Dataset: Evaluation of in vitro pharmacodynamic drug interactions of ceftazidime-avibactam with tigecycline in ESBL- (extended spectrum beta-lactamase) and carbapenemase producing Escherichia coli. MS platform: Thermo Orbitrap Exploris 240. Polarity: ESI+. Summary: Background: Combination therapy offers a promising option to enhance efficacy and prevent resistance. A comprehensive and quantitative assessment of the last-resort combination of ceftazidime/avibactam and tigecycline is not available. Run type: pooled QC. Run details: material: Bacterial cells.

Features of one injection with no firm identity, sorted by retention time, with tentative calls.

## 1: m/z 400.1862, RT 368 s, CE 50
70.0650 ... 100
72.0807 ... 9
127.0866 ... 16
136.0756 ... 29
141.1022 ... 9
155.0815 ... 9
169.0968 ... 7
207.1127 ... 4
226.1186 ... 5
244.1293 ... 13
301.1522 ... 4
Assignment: Fragments with one fitting formula: 169.0968 C8H13N2O2+, 155.0815 C7H11N2O2+, 141.1022 C7H13N2O+, 136.0756 C8H10NO+, 127.0866 C6H11N2O+, 72.0807 C4H10N+, 70.0650 C4H8N+. The spectrum may be mixed.

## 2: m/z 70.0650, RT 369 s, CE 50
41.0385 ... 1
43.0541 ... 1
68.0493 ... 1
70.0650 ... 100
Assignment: Composition C4H8N+; not identified further. Possibly formed in the source. Confidence 0.99.
Peak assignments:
  41.0385 C3H5+
  43.0541 C3H7+
  70.0650 C4H8N+ (precursor)

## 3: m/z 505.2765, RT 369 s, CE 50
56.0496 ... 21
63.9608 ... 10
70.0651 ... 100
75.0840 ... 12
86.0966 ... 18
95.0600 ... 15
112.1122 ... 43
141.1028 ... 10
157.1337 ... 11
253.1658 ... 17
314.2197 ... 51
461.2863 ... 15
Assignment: Best ion formula, uncertain: C24H37N6O6+. Confidence 0.68.
Peak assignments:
  56.0496 C3H6N+
  70.0651 C4H8N+
  86.0966 C5H12N+
  95.0600 C5H7N2+
  112.1122 C7H14N+
  141.1028 C7H13N2O+
  157.1337 C8H17N2O+
  253.1658 C12H21N4O2+
  461.2863 C23H37N6O4+
